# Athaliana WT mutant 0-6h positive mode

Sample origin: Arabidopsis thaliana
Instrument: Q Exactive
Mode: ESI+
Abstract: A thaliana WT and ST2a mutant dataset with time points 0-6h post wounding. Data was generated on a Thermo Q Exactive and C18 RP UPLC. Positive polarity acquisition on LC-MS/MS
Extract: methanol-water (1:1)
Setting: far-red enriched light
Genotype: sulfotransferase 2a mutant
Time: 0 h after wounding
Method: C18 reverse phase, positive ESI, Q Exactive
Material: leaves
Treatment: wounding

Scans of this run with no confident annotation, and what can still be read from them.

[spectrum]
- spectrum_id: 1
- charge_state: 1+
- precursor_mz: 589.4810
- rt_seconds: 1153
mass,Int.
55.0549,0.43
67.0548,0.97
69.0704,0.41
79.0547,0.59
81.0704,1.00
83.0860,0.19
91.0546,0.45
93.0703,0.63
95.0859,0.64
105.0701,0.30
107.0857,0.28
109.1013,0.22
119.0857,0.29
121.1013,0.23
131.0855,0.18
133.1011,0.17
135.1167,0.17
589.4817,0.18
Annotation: Best ion formula, uncertain: C37H65O5+.
Ranked candidates for C37H64O5 [M+H]+: CCCCCCCCCCC1OC1CCC1OC1CCC1OC1CCCCCCCCCCCCC1=CC(C)OC1=O, p=11%; something else, p=89%
Peak formulas, by exact mass: 55.0549 C4H7+; 67.0548 C5H7+; 69.0704 C5H9+; 79.0547 C6H7+; 81.0704 C6H9+; 83.0860 C6H11+; 91.0546 C7H7+; 93.0703 C7H9+; 95.0859 C7H11+; 105.0701 C8H9+; 107.0857 C8H11+; 109.1013 C8H13+; 119.0857 C9H11+; 121.1013 C9H13+; 131.0855 C10H11+; 133.1011 C10H13+; 135.1167 C10H15+; 589.4817 precursor

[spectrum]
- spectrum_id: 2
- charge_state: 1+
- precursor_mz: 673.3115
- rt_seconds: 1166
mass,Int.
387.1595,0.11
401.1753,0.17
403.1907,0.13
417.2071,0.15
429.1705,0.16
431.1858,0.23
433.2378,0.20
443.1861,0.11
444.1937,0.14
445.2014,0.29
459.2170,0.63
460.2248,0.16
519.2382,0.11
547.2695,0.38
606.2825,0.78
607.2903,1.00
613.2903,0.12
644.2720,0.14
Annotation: Candidate ion formulas, none certain: C39H49N2O4S2+ 0.36. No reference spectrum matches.

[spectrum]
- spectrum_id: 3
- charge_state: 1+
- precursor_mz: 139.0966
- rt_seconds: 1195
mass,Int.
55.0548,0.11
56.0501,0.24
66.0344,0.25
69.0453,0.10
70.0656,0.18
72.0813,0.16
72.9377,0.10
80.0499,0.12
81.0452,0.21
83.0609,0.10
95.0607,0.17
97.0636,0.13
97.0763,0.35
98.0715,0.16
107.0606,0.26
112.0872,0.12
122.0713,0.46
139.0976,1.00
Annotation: Neutral losses: NH3 to 122.0713, HCN to 112.0872. Small ions: 122.0713 C6H8N3+, 112.0872 C5H10N3+, 107.0606 C6H7N2+, 98.0715 C4H8N3+, 97.0763 C5H9N2+, 95.0607 C5H7N2+, 83.0609 C4H7N2+, 81.0452 C4H5N2+, 80.0499 C5H6N+, 72.0813 C4H10N+, 70.0656 C4H8N+, 69.0453 C3H5N2+, 66.0344 C4H4N+, 56.0501 C3H6N+. Commonly read as 70.0656 (proline immonium), though other structures fit. Formula: undetermined. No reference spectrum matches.

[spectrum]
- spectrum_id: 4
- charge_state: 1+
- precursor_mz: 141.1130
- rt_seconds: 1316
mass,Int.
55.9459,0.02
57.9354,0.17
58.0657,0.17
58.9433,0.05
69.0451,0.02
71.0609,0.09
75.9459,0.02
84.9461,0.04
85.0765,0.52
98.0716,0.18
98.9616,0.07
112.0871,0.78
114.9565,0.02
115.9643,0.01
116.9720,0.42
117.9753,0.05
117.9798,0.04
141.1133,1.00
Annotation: [M+H]+ of C6H12N4; best candidate, uncertain: Methenamine, C1N2CN3CN1CN(C2)C3.
Ranked candidates for C6H12N4 [M+H]+: Methenamine, C1N2CN3CN1CN(C2)C3, p=56%; 1,3,5,7-tetrazatricyclo[5.1.1.13,5]decane, C1N2CN1CN1CN(C1)C2, p=5%; something else, p=39%
Peak formulas, by exact mass: 58.0657 C3H8N+ loss of C3H5N3; 71.0609 C3H7N2+ loss of C3H6N2; 85.0765 C4H9N2+ loss of C2H4N2; 98.0716 C4H8N3+ loss of C2H5N; 112.0871 C5H10N3+ loss of CH3N; 141.1133 precursor

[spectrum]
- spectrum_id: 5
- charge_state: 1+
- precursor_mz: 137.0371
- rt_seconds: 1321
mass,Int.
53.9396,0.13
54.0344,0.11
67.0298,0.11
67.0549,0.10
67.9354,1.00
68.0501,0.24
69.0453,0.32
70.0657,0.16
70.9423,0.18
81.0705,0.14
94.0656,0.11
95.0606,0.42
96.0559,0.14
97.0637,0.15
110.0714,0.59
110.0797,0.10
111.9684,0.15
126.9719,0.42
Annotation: Small ions: 67.0298 C3H3N2+, 54.0344 C3H4N+. Formula: undetermined. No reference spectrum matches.

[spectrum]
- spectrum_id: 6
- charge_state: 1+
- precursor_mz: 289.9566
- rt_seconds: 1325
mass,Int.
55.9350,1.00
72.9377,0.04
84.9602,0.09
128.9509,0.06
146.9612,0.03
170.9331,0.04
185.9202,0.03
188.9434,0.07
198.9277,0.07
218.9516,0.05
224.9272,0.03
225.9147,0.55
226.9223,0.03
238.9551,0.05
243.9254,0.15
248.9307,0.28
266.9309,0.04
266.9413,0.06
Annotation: Likely inorganic or metal-containing ion.

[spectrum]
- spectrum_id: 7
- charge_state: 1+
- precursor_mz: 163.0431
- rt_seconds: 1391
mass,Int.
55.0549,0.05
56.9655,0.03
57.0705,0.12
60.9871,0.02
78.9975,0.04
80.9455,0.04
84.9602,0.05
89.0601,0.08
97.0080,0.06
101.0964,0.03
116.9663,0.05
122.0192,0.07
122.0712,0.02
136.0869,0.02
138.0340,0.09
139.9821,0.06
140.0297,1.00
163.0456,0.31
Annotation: Small ions: 89.0601 C4H9O2+, 57.0705 C4H9+, 55.0549 C4H7+. Formula: undetermined. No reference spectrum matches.

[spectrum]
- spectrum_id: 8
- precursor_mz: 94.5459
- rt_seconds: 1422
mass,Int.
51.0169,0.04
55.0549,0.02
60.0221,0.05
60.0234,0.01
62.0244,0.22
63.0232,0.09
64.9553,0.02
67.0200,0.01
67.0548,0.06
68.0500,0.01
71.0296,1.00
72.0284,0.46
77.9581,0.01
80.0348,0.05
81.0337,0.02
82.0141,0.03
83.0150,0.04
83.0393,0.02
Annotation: Formula: undetermined. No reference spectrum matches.
